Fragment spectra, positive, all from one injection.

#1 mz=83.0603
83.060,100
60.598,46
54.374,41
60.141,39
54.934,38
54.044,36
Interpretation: Ion formula C4H7N2+; adduct and structure open. This scan alone may not settle the call. Some main peaks are unassigned, so the spectrum may be mixed. Retention 1947 s. CE 53.

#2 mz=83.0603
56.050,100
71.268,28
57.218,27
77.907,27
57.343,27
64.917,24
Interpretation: Mass differences fit HCN to 56.050. Likely formula C4H6N2 ([M+H]+, ion C4H7N2+). Some main peaks are unassigned, so the spectrum may be mixed. Retention 1947 s. CE 53.

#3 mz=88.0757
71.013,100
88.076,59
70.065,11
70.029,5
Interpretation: Ion formula C4H10NO+; adduct and structure open. This scan alone may not settle the call. Some main peaks are unassigned, so the spectrum may be mixed. The spectrum may be mixed. Retention 1948 s. CE 53.

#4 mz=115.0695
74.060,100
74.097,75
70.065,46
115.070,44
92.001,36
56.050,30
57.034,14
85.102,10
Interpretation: Ion formula C4H8N3O+; adduct and structure open. What was isolated is the M+1 isotope of that ion. Retention 1948 s. CE 53.

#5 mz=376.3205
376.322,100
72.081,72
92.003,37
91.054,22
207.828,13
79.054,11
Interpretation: Best ion formula, uncertain: C24H42NO2+. Retention 1948 s. CE 53.
Structure candidates for C24H41NO2 [M+H]+, most likely first: CC(C(=O)C1CCC2C3CCC4CC(O)CCC4(C)C3CCC12C)N(C)C 12% | N-(4-hydroxybutyl)icosa-5,8,11,14-tetraenamide, CCCCCC=CCC=CCC=CCC=CCCCC(=O)NCCCCO 9% | CCCCCC=CCC=CCC=CCC=CCCCC(=O)OCCN(C)C 7% | other 72%

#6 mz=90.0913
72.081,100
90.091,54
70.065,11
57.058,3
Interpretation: Mass differences fit H2O to 72.081. Likely Dimethylethanolamine, CN(C)CCO (C4H11NO, [M+H]+). Likely class: Organonitrogen compounds. Retention 1951 s. CE 53.
Structure candidates for C4H11NO [M+H]+, most likely first: Dimethylethanolamine, CN(C)CCO 77% | other 23%

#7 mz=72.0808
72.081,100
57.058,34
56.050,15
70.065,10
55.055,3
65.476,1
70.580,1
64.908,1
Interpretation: Ion formula C4H10N+; adduct and structure open. May be an in-source fragment. Retention 1951 s. CE 53.

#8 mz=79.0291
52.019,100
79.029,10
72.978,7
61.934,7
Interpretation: Mass differences fit HCN to 52.019. Likely formula C4H2N2 ([M+H]+, ion C4H3N2+). Retention 1951 s. CE 53.
Structure candidates for C4H2N2 [M+H]+, most likely first: fumaronitrile, N#CC=CC#N 13% | 2,6-diazabicyclo[2.2.0]hexa-1(6),2,4-triene, c1nc2ncc1-2 3% | other 84%

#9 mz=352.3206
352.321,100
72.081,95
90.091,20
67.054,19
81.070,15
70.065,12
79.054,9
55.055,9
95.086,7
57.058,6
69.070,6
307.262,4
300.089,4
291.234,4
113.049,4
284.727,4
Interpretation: [M+H]+ of C22H41NO2; a weak lead is 2-(dimethylamino)ethyl (9Z,12Z)-octadeca-9,12-dienoate, CCCCCC=CCC=CCCCCCCCC(=O)OCCN(C)C or something close to it. Likely class: Fatty Acyls. Retention 1954 s. CE 53.
Structure candidates for C22H41NO2 [M+H]+, most likely first: 2-(dimethylamino)ethyl (9Z,12Z)-octadeca-9,12-dienoate, CCCCCC=CCC=CCCCCCCCC(=O)OCCN(C)C 55% | N-(1-hydroxybutan-2-yl)octadeca-9,12-dienamide, CCCCCC=CCC=CCCCCCCCC(=O)NC(CC)CO 5% | other 40%

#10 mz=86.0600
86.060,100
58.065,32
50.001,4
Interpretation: Mass differences fit CO to 58.065. Likely formula C4H7NO ([M+H]+, ion C4H8NO+). This scan alone may not settle the call. Retention 1954 s. CE 53.

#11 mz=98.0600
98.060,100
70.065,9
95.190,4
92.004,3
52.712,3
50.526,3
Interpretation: Mass differences fit CO to 70.065. Best ion formula, uncertain: C5H8NO+. This scan alone may not settle the call. Retention 1954 s. CE 53.

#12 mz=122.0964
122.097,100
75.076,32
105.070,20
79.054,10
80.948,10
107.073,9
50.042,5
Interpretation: Mass differences fit NH3 to 105.070. Tentatively Phenethylamine, NCCc1ccccc1 (C8H11N, [M+H]+). Retention 1954 s. CE 53.

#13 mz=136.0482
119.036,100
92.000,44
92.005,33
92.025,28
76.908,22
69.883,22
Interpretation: Ion formula C4H7N3NaO+; adduct and structure open. This ion alone may not settle the call. The spectrum may be mixed. Retention 1954 s. CE 53.

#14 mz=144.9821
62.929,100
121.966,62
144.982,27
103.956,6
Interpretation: Reads as inorganic or metal-containing ion. Retention 1957 s. CE 53.

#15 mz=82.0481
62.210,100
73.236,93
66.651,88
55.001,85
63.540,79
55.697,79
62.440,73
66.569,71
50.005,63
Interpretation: Ion formula C4H5N2+; adduct and structure open. What was isolated is the M+1 isotope of that ion. Retention 1957 s. CE 53.

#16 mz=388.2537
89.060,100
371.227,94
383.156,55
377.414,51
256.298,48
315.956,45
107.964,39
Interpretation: Mass differences fit NH3 to 371.227. Likely Octaethylene glycol, OCCOCCOCCOCCOCCOCCOCCOCCO (C16H34O9, [M+NH4]+). Some main peaks are unassigned, so the spectrum may be mixed. Retention 1958 s. CE 53.

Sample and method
Species: Mus musculus
Acquired on: Thermo Q Exactive Orbitrap
Sample metadata: treatment: vehicle (saline); material: duodenum intestinal content; time: 4 h after injection; sample source: Intestinal content; chromatography: HILIC; Merck SeQuant ZIC-HILIC (150 x 2.1 mm, 5 µm)
Dataset: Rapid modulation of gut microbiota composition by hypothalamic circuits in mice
